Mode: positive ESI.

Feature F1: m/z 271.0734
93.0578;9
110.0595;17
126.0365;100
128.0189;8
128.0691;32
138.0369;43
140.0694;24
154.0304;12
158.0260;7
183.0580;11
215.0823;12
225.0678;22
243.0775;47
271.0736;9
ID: C11H15N2O4S+; most likely C11H14N2O4S as [M+H]+. No structure assigned. Confidence 0.78. RT = 1.5 min.
Fragment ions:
- 110.0595: C6H8NO+
- 126.0365: C6H8NS+
- 128.0691: C6H10NO2+
- 138.0369: C7H8NS+
- 140.0694: C7H10NO2+
- 154.0304: C7H8NOS+
- 158.0260: C6H8NO2S+
- 183.0580: C8H11N2OS+ loss of C3H4O3
- 225.0678: C10H13N2O2S+ loss of CH2O2
- 243.0775: C10H15N2O3S+ loss of CO
- 271.0736: C11H15N2O4S+ (precursor)

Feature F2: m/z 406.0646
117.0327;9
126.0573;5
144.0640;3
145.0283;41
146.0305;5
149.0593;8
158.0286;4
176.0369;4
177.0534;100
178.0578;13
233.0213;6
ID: Candidate ion formulas, none certain: C15H15F3N3O5S+ (score 0.08, explains 100%). RT = 1.5 min

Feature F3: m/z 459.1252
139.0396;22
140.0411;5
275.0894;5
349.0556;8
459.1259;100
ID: Best ion formula, uncertain: C21H24NaO10+. Confidence 0.61. RT = 1.6 min.
Fragment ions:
- 139.0396: C7H7O3+
- 349.0556: C16H13O9+
- 459.1259: C21H24NaO10+ (precursor)

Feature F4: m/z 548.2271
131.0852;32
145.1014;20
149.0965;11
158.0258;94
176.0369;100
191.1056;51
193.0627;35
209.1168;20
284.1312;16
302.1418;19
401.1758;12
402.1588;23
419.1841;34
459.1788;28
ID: Neutral losses: C5H7NO3 to 419.1841. Small ions: 149.0965 C10H13O+, 145.1014 C11H13+, 131.0852 C10H11+. RT = 2.1 min

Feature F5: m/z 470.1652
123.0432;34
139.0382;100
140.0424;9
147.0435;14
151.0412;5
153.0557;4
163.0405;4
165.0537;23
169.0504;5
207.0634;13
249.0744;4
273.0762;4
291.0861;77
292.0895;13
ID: Tentatively Catechin 7-O-glucopyranoside, OCC1OC(Oc2cc(O)c3c(c2)OC(c2ccc(O)c(O)c2)C(O)C3)C(O)C(O)C1O or a related isomer (C21H24O11, [M+NH4]+). Class: Flavonoids. Confidence 0.53. RT = 2.5 min.
Chance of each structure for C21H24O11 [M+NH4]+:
- Catechin 7-O-glucopyranoside, OCC1OC(Oc2cc(O)c3c(c2)OC(c2ccc(O)c(O)c2)C(O)C3)C(O)C(O)C1O: 0.38
- Catechin 3-O-glucose, OCC1OC(OC2Cc3c(O)cc(O)cc3OC2c2ccc(O)c(O)c2)C(O)C(O)C1O: 0.11
- Catechin-5-O-glucoside, OCC1OC(Oc2cc(O)cc3c2CC(O)C(c2ccc(O)c(O)c2)O3)C(O)C(O)C1O: 0.10
- Catechin 3'-glucoside, OCC1OC(Oc2cc(C3Oc4cc(O)cc(O)c4CC3O)ccc2O)C(O)C(O)C1O: 0.04
- Catechin 4'-O-glucopyranoside, OCC1OC(Oc2ccc(C3Oc4cc(O)cc(O)c4CC3O)cc2O)C(O)C(O)C1O: 0.04
- other: 0.33
Fragment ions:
- 123.0432: C7H7O2+
- 139.0382: C7H7O3+
- 147.0435: C9H7O2+
- 165.0537: C9H9O3+
- 169.0504: C8H9O4+
- 207.0634: C11H11O4+
- 249.0744: C13H13O5+
- 273.0762: C15H13O5+
- 291.0861: C15H15O6+

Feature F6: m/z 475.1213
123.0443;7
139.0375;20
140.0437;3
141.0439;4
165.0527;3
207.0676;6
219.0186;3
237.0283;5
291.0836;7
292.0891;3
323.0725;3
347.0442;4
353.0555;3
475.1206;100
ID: Tentatively Catechin 7-O-glucopyranoside, OCC1OC(Oc2cc(O)c3c(c2)OC(c2ccc(O)c(O)c2)C(O)C3)C(O)C(O)C1O or a related isomer (C21H24O11, [M+Na]+). A better scan would help confirm this. Confidence 0.51. RT = 2.5 min.
Chance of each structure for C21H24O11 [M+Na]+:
- Catechin 7-O-glucopyranoside, OCC1OC(Oc2cc(O)c3c(c2)OC(c2ccc(O)c(O)c2)C(O)C3)C(O)C(O)C1O: 0.25
- Catechin-5-O-glucoside, OCC1OC(Oc2cc(O)cc3c2CC(O)C(c2ccc(O)c(O)c2)O3)C(O)C(O)C1O: 0.11
- Catechin 3-O-glucose, OCC1OC(OC2Cc3c(O)cc(O)cc3OC2c2ccc(O)c(O)c2)C(O)C(O)C1O: 0.06
- other: 0.58
Fragment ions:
- 123.0443: C7H7O2+
- 475.1206: C21H24NaO11+ (precursor)

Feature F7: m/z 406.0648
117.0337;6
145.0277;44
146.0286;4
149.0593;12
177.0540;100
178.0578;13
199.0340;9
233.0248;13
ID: Candidate ion formulas, none certain: C20H12N3O7+ (score 0.08, explains 95%). RT = 2.7 min

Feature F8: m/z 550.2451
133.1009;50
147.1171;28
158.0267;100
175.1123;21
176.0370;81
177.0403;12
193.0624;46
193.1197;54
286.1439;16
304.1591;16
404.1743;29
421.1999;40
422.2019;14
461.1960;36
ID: Neutral losses: C5H7NO3 to 421.1999. Small ions: 147.1171 C11H15+, 133.1009 C10H13+. RT = 2.8 min

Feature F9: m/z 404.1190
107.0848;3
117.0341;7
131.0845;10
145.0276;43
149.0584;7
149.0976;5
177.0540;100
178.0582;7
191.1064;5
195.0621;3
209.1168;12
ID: [M+NH4]+ of C16H18O11, probably O-Feruloylgalactaric acid, COc1cc(C=CC(=O)OC(C(=O)O)C(O)C(O)C(O)C(=O)O)ccc1O. Class: Organooxygen compounds. Confidence 0.80. RT = 2.9 min.
Chance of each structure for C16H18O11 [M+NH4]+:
- O-Feruloylgalactaric acid, COc1cc(C=CC(=O)OC(C(=O)O)C(O)C(O)C(O)C(=O)O)ccc1O: 0.80
- other: 0.20
Fragment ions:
- 117.0341: C8H5O+
- 131.0845: C10H11+
- 145.0276: C9H5O2+
- 149.0584: C9H9O2+
- 177.0540: C10H9O3+ feruloyl acylium
- 191.1064: C12H15O2+
- 209.1168: C12H17O3+

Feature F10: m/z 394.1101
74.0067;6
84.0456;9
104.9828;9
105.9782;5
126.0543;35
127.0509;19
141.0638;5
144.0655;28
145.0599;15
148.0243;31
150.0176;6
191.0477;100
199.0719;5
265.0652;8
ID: Best ion formula, uncertain: C14H24N3O6S2+. Confidence 0.67. RT = 2.9 min.
Chance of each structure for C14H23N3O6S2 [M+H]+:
- C=CCSSCC(NC(=O)CCC(N)C(=O)O)C(=O)NC(C)C(=O)O (in silico): 0.13
- other: 0.87
Fragment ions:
- 74.0067: C2H4NS+
- 126.0543: C6H8NO2+
- 127.0509: C5H7N2O2+
- 144.0655: C6H10NO3+
- 145.0599: C5H9N2O3+
- 150.0176: C7H4NO3+
- 199.0719: C8H11N2O4+
- 265.0652: C9H17N2O3S2+

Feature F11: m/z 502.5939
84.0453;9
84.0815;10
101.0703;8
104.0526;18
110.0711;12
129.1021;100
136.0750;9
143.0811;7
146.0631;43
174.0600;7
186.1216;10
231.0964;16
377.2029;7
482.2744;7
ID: Small ions: 101.0703 C4H9N2O+, 84.0815 C5H10N+, 84.0453 C4H6NO+. RT = 3.0 min

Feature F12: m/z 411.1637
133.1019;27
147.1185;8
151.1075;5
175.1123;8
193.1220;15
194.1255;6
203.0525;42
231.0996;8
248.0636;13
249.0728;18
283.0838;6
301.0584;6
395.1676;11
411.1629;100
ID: C18H28NaO9+; most likely C18H28O9 as [M+Na]+. No structure assigned. Confidence 0.86. RT = 3.0 min.
Fragment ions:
- 133.1019: C10H13+
- 151.1075: C8H16NaO+
- 175.1123: C12H15O+
- 193.1220: C12H17O2+
- 203.0525: C6H12NaO6+
- 231.0996: C12H16NaO3+
- 249.0728: C11H14NaO5+
- 411.1629: C18H28NaO9+ (precursor)

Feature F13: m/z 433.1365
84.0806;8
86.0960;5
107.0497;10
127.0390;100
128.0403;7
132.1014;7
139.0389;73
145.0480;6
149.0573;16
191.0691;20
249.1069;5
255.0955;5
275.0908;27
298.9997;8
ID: Tentatively Licoagroside B, Cc1occc(=O)c1OC1OC(COC(=O)CC(C)(O)CC(=O)O)C(O)C(O)C1O or a related isomer (C18H24O12, [M+H]+). This ion alone may not settle the call. Confidence 0.55. RT = 3.1 min.
Fragment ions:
- 107.0497: C7H7O+
- 127.0390: C6H7O3+
- 139.0389: C7H7O3+
- 145.0480: C6H9O4+
- 191.0691: C11H11O3+
- 275.0908: C15H15O5+

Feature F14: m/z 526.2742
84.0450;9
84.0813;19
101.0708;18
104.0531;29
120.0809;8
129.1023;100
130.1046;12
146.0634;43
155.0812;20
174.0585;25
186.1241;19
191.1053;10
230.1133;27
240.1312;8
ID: Small ions: 120.0809 C8H10N+, 101.0708 C4H9N2O+, 84.0813 C5H10N+, 84.0450 C4H6NO+. Often a marker: 84.0813 (lysine or pipecolate immonium); isomers are possible. RT = 3.1 min

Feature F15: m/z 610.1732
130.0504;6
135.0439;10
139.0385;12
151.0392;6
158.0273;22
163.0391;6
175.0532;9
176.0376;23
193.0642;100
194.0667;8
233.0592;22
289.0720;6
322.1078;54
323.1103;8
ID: Candidate ion formulas, none certain: C20H37NO18P+ (score 0.36, explains 97%). RT = 3.1 min

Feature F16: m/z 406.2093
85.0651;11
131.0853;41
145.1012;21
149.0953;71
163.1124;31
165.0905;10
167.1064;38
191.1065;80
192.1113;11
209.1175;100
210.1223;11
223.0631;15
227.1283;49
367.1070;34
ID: [M+NH4]+ of C18H28O9; probably 12:4+3O fatty acyl hexoside, O=C(O)CC1CCC(=O)C1CC=CCCOC1OC(CO)C(O)C(O)C1O or a near isomer. Class: Fatty Acyls. Confidence 0.71. RT = 3.2 min.
Chance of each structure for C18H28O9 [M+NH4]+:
- 12:4+3O fatty acyl hexoside, O=C(O)CC1CCC(=O)C1CC=CCCOC1OC(CO)C(O)C(O)C1O: 0.11
- CC=CC(CC1C(=O)CCC1CC(=O)O)OC1OC(CO)C(O)C(O)C1O: 0.06
- beta-Glucopyranosyl-11-hydroxyjasmonic acid, CC(C=CCC1C(=O)CCC1CC(=O)O)OC1OC(CO)C(O)C(O)C1O: 0.04
- O=C(O)CC1CCC(=O)C1CC=CCCOC1C(CO)OC(O)C(O)C1O: 0.03
- other: 0.76
Fragment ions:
- 85.0651: C5H9O+
- 131.0853: C10H11+
- 145.1012: C11H13+
- 149.0953: C10H13O+
- 163.1124: C11H15O+
- 165.0905: C10H13O2+
- 167.1064: C10H15O2+
- 191.1065: C12H15O2+
- 209.1175: C12H17O3+
- 227.1283: C12H19O4+

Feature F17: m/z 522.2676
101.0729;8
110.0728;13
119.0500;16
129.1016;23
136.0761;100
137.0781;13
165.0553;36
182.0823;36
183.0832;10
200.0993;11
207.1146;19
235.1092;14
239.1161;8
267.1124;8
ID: No confident match or formula. RT = 3.3 min

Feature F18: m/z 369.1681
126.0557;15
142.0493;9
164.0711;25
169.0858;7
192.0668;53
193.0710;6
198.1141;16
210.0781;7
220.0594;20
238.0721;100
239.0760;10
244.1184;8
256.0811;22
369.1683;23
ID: C17H25N2O7+; most likely C17H24N2O7 as [M+H]+. No structure assigned. Class: Carboxylic acids and derivatives. Confidence 0.86. RT = 3.3 min.
Fragment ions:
- 126.0557: C6H8NO2+
- 142.0493: C6H8NO3+
- 164.0711: C9H10NO2+
- 169.0858: C9H13O3+
- 220.0594: C11H10NO4+
- 238.0721: C11H12NO5+
- 244.1184: C11H18NO5+
- 256.0811: C11H14NO6+
- 369.1683: C17H25N2O7+ (precursor)

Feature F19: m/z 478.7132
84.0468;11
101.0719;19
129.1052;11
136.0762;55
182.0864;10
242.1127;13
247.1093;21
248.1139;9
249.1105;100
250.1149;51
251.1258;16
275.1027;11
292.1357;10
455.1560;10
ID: Small ions: 136.0762 C8H10NO+, 101.0719 C4H9N2O+. Often a marker: 136.0762 (tyrosine immonium); isomers are possible. RT = 3.3 min

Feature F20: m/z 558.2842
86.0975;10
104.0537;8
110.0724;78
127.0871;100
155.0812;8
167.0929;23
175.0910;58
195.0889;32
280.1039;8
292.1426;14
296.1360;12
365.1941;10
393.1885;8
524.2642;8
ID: Best ion formula, uncertain: C23H40N7O9+. The call may need more than this one scan. Confidence 0.62. RT = 3.3 min.
Fragment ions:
- 86.0975: C5H12N+
- 127.0871: C6H11N2O+
- 155.0812: C7H11N2O2+
- 167.0929: C7H11N4O+
- 292.1426: C18H18N3O+

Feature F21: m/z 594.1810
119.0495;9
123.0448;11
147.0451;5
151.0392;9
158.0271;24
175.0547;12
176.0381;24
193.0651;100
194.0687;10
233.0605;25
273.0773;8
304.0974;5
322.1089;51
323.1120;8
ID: Small ions: 123.0448 C7H7O2+. RT = 3.4 min

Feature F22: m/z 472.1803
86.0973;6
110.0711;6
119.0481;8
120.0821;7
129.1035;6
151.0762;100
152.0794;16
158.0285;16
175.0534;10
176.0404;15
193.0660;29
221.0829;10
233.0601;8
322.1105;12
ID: Small ions: 86.0973 C5H12N+. RT = 3.4 min

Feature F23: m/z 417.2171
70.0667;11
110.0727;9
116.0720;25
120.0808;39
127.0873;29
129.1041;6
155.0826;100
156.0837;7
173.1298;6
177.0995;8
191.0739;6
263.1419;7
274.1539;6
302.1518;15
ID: C21H29N4O5+; most likely C21H28N4O5 as [M+H]+. No structure assigned. RT = 3.4 min

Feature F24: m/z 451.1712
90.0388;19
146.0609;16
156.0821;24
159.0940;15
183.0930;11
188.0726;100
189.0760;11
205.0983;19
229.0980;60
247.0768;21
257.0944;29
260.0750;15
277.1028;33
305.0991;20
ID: No confident match or formula. RT = 3.5 min

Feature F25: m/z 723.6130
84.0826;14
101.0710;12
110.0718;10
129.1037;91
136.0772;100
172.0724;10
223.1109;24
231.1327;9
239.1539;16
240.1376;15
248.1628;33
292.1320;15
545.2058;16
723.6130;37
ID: Small ions: 101.0710 C4H9N2O+. RT = 3.6 min

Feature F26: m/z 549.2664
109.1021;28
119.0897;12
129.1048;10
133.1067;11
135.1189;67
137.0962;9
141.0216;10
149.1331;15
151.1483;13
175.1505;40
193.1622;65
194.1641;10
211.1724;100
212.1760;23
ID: Small ions: 151.1483 C11H19+, 149.1331 C11H17+, 109.1021 C8H13+. RT = 3.8 min

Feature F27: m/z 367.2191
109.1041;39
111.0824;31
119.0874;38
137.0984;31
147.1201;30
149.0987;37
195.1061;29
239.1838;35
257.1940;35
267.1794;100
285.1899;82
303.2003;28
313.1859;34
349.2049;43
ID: Neutral losses: 3 H2O to 313.1859. RT = 3.9 min

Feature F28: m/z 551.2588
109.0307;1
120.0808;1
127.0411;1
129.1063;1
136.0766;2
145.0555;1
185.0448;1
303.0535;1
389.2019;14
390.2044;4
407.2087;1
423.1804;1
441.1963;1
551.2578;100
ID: Best ion formula, uncertain: C26H36N6NaO6+. This ion alone may not settle the call. Confidence 0.79. RT = 3.9 min.
Fragment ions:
- 120.0808: C8H10N+
- 136.0766: C8H10NO+
- 407.2087: C23H27N4O3+
- 551.2578: C26H36N6NaO6+ (precursor)

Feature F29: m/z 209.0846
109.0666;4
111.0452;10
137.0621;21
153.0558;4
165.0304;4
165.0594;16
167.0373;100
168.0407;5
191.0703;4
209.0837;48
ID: Neutral losses: C3H6 to 167.0373. Candidate ion formulas, none certain: C8H17O4S+ (score 0.15, explains 46%); C9H13N4S+ (score 0.09, explains 44%). RT = 4.0 min

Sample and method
Source given for the study: food metagenome
MS platform: maXis
Preparation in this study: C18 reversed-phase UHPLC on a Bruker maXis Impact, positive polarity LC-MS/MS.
Method: maXis Impact C18 RP-UHPLC positive mode
Material: plum spread
Setting: food
Data set: GFOP CMI workshop test data
Tags: CMI workshop
